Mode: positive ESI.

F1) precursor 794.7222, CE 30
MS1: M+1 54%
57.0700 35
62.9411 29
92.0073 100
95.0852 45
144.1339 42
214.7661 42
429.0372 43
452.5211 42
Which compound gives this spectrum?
Ion formula probably C49H96NO6+. Some main peaks are unassigned, so the spectrum may be mixed. tR 1753 s.

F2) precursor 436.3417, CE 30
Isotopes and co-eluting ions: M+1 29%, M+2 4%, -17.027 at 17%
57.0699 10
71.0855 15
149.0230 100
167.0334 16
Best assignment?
Ion C26H46NO4+, likely [M+NH4]+ of C26H42O4; structure open. Confidence 0.93. tR 1756 s.
Annotated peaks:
167.0334 C8H7O4+
149.0230 C8H5O3+
71.0855 C5H11+
57.0699 C4H9+
Chance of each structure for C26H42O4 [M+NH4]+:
Dinonyl phthalate, CCCCCCCCCOC(=O)c1ccccc1C(=O)OCCCCCCCCC: 11%
Octyl decyl phthalate, CCCCCCCCCCOC(=O)c1ccccc1C(=O)OCCCCCCCC: 5%
1-O-heptyl 2-O-undecyl benzene-1,2-dicarboxylate, CCCCCCCCCCCOC(=O)c1ccccc1C(=O)OCCCCCCC: 4%
bis(2-ethylheptyl) benzene-1,2-dicarboxylate, CCCCCC(CC)COC(=O)c1ccccc1C(=O)OCC(CC)CCCCC: 3%
something else: 77%

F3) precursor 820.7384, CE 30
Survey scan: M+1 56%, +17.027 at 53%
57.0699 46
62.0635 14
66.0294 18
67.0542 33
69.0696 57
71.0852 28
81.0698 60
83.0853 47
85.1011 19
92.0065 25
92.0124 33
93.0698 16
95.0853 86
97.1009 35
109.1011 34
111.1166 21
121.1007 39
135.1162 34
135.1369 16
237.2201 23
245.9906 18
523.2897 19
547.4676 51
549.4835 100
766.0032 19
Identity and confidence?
Ion formula C51H98NO6+; adduct and structure open. Class: Glycerolipids. Confidence 1.00. tR 1751 s.
Annotated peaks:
237.2201 C16H29O+
135.1162 C10H15+
121.1007 C9H13+
111.1166 C8H15+
109.1011 C8H13+
97.1009 C7H13+
95.0853 C7H11+
93.0698 C7H9+
85.1011 C6H13+
83.0853 C6H11+
81.0698 C6H9+
71.0852 C5H11+
69.0696 C5H9+
67.0542 C5H7+
57.0699 C4H9+

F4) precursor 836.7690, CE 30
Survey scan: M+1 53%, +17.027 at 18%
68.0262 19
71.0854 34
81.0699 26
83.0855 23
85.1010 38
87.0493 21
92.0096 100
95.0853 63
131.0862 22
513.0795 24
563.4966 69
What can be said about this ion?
Ion formula probably C52H102NO6+. tR 1762 s.
Annotated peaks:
95.0853 C7H11+
85.1010 C6H13+
83.0855 C6H11+
81.0699 C6H9+
71.0854 C5H11+

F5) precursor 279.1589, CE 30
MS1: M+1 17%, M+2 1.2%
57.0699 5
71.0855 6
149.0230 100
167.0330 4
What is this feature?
[M+H]+ of C16H22O4; best candidate, uncertain: MEHP, CCCCC(CC)COC(=O)c1ccccc1C(=O)O. Confidence 0.67. tR 1760 s.
Annotated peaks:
149.0230 C8H5O3+ (C8H18O lost)
71.0855 C5H11+
57.0699 C4H9+
Chance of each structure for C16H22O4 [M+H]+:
MEHP, CCCCC(CC)COC(=O)c1ccccc1C(=O)O: 67%
Octyl hydrogen phthalate, CCCCCCCCOC(=O)c1ccccc1C(=O)O: 4%
something else: 29%

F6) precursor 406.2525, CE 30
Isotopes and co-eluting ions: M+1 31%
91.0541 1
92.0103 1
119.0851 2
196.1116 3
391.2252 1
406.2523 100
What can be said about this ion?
[M+H]+ of C30H31N; best candidate, uncertain: diAMS, CC(C)(c1ccccc1)c1ccc(Nc2ccc(C(C)(C)c3ccccc3)cc2)cc1. Confidence 0.68. tR 1757 s.
Annotated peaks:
406.2523 C30H32N+ (precursor)
196.1116 C14H14N+
119.0851 C9H11+
91.0541 C7H7+
Chance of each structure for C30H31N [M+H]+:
diAMS, CC(C)(c1ccccc1)c1ccc(Nc2ccc(C(C)(C)c3ccccc3)cc2)cc1: 68%
something else: 32%

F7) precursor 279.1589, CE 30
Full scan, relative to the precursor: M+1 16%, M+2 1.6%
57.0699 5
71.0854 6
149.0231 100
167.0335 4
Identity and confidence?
[M+H]+ of C16H22O4; best candidate, uncertain: MEHP, CCCCC(CC)COC(=O)c1ccccc1C(=O)O. Confidence 0.67. tR 1754 s.
Annotated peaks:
167.0335 C8H7O4+ (C8H16 lost)
149.0231 C8H5O3+ (C8H18O lost)
71.0854 C5H11+
57.0699 C4H9+
Chance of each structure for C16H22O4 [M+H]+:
MEHP, CCCCC(CC)COC(=O)c1ccccc1C(=O)O: 67%
Octyl hydrogen phthalate, CCCCCCCCOC(=O)c1ccccc1C(=O)O: 4%
something else: 29%

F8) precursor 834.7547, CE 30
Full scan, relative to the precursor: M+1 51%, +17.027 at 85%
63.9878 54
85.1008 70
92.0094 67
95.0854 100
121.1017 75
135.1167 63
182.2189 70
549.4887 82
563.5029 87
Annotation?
Ion formula probably C52H100NO6+. tR 1752 s.
Annotated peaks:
563.5029 C36H67O4+
135.1167 C10H15+
121.1017 C9H13+
95.0854 C7H11+
85.1008 C6H13+

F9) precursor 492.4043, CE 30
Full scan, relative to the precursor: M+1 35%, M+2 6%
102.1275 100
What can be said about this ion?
Ion formula probably C30H54NO4+. Confidence 0.81. tR 1761 s.

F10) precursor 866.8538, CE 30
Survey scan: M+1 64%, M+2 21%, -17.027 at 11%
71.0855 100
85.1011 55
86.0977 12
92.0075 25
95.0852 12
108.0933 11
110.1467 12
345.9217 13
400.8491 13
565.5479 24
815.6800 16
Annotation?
Ion formula probably C55H112NO5+. A better scan would help confirm this. Confidence 0.72. tR 1759 s.
Annotated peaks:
95.0852 C7H11+
85.1011 C6H13+
71.0855 C5H11+

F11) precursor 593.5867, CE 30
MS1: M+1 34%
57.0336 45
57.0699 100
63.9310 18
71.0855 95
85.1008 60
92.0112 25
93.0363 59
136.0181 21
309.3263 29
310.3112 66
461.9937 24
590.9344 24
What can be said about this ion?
By mass alone: 85.1008 C6H13+, 71.0855 C5H11+, 57.0699 C4H9+, 57.0336 C3H5O+. Formula: undetermined. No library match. tR 1754 s.

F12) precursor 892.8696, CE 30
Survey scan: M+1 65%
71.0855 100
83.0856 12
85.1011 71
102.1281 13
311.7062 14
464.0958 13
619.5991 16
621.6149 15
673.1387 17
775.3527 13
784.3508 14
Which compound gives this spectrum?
Ion C57H114NO5+, likely [M+NH4]+ of C57H110O5; structure open. Confidence 0.74. tR 1759 s.
Annotated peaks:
621.6149 C41H81O3+
619.5991 C41H79O3+
85.1011 C6H13+
83.0856 C6H11+
71.0855 C5H11+

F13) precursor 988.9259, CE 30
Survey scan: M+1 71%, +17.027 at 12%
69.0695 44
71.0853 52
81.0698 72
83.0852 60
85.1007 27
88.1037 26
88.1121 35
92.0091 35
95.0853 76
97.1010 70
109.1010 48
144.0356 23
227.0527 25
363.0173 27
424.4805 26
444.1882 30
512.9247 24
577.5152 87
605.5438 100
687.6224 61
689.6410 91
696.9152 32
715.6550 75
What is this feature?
Ion formula C63H122NO6+; adduct and structure open. Class: Glycerolipids. Confidence 1.00. tR 1752 s.
Annotated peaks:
689.6410 C45H85O4+
109.1010 C8H13+
97.1010 C7H13+
95.0853 C7H11+
85.1007 C6H13+
83.0852 C6H11+
81.0698 C6H9+
71.0853 C5H11+
69.0695 C5H9+

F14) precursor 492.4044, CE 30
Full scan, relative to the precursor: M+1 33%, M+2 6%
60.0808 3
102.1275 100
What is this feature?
Ion formula probably C30H54NO4+. Confidence 0.81. tR 1755 s.

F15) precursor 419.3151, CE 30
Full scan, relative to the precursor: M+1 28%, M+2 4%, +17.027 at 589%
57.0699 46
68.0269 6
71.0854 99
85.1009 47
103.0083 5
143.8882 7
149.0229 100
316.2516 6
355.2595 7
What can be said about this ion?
Ion C26H43O4+, likely [M+H]+ of C26H42O4; structure open. Confidence 0.97. tR 1757 s.
Annotated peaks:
149.0229 C8H5O3+
85.1009 C6H13+
71.0854 C5H11+
57.0699 C4H9+
Chance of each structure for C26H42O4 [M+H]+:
Diisononyl phthalate, CC(C)CCCCCCOC(=O)c1ccccc1C(=O)OCCCCCCC(C)C: 30%
Bis(3,5,5-trimethylhexyl) phthalate, CC(CCOC(=O)c1ccccc1C(=O)OCCC(C)CC(C)(C)C)CC(C)(C)C: 5%
bis(2,4-dimethylheptyl) benzene-1,2-dicarboxylate, CCCC(C)CC(C)COC(=O)c1ccccc1C(=O)OCC(C)CC(C)CCC: 3%
something else: 62%

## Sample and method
Species: Mus musculus
MS platform: Thermo Q Exactive Orbitrap
Run details: strain: 3T3-L1; treatment: odd-chain fatty acid mix (FA 15:0, FA 17:0); dose: 100 uM; time: 96 h; genotype: wild type; material: differentiated adipocytes (cultured cells)
Title: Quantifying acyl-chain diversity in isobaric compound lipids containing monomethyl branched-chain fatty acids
